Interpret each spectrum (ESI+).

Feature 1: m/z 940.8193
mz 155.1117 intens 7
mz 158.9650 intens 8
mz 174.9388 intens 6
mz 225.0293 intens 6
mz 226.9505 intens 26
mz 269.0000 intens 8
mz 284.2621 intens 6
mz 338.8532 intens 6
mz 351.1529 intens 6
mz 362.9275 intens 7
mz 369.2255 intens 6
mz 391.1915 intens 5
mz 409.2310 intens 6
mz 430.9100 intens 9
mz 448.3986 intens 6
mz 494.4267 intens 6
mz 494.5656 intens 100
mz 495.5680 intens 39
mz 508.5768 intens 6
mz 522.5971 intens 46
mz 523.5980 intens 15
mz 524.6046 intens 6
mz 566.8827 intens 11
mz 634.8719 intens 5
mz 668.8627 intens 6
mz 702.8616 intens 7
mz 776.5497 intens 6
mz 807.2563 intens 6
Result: Best ion formula, uncertain: C60H108NO6+. The selected precursor is its M+2 isotope peak. Estimated probability 0.52. tR 679 s.

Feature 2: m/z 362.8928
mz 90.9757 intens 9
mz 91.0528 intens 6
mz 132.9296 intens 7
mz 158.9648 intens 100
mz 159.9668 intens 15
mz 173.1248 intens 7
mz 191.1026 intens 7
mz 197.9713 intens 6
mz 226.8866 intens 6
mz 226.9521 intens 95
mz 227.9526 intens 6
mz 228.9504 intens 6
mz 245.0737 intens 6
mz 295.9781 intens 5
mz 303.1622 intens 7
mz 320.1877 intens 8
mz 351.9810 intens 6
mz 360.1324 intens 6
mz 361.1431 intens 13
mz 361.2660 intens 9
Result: Reads as inorganic or metal-containing ion. Estimated probability 0.80. tR 736 s.

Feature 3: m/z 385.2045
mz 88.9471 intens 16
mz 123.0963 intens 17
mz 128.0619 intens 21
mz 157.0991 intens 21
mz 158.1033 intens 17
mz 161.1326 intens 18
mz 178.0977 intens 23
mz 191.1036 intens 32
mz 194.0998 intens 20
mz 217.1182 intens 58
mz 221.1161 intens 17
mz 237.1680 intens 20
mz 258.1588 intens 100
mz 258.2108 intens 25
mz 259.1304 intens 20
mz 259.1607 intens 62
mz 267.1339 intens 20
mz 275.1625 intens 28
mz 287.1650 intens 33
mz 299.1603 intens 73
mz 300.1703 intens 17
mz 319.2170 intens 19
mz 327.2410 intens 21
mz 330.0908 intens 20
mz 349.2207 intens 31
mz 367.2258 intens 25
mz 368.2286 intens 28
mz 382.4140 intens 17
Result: Best ion formula, uncertain: C23H29O5+. Another ion of the same compound would help confirm this. tR 441 s.

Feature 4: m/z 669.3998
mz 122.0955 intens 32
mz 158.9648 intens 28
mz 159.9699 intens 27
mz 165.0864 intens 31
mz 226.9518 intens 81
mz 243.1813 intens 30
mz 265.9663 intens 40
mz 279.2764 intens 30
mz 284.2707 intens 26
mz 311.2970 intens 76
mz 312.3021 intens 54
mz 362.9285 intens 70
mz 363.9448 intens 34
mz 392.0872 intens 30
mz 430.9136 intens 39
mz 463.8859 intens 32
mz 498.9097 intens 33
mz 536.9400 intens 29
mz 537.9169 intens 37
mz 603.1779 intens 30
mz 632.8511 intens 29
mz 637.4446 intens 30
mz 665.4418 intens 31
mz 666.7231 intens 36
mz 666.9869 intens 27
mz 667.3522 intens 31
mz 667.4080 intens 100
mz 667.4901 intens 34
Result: Best ion formula, uncertain: C32H61O14+. The call may need more than this one scan. Some main peaks are unassigned, so the spectrum may be mixed. tR 670 s.

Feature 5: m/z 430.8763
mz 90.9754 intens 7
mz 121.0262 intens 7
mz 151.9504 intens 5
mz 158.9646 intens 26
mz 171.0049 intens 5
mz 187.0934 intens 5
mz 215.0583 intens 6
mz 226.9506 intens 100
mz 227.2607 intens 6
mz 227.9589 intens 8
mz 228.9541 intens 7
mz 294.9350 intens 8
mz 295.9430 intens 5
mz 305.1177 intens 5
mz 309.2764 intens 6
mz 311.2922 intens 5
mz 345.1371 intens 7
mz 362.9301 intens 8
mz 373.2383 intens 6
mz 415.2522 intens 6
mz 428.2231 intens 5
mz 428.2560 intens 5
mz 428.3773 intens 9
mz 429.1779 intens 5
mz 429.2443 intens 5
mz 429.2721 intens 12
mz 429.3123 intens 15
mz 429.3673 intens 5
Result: Reads as inorganic or metal-containing ion. A better scan would help confirm this. Estimated probability 0.67. tR 721 s.

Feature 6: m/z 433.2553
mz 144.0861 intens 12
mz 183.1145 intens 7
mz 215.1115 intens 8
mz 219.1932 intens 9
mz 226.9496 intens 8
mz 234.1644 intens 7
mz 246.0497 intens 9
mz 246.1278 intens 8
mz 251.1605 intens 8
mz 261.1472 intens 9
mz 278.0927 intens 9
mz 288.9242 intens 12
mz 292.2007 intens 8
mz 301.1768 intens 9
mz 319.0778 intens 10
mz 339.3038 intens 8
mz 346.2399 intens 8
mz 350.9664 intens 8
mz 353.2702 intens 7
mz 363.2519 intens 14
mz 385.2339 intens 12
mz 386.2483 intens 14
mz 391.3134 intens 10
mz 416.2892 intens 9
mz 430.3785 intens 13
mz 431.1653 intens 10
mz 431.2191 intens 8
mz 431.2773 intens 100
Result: Best ion formula, uncertain: C23H38NaO6+. A better scan would help confirm this. Some main peaks are unassigned, so the spectrum may be mixed. tR 473 s.

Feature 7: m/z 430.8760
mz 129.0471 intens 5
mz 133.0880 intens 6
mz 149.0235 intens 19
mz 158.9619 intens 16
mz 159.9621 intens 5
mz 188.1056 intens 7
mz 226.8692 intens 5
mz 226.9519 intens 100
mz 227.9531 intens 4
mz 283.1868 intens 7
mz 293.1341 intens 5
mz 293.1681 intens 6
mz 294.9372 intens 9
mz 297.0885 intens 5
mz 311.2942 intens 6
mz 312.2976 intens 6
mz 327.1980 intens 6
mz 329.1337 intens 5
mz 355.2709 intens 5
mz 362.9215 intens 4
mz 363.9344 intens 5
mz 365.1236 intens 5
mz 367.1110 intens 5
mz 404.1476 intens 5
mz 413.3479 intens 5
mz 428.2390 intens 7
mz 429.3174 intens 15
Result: Reads as inorganic or metal-containing ion. A better scan would help confirm this. Estimated probability 0.64. tR 658 s.

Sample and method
Sample origin: Cyanobacteria
MS platform: maXis
Preparation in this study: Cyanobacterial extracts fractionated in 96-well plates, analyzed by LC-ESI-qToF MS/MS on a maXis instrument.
Method: LC-ESI-qToF MS/MS, maXis
Data set: Cyanobacteria
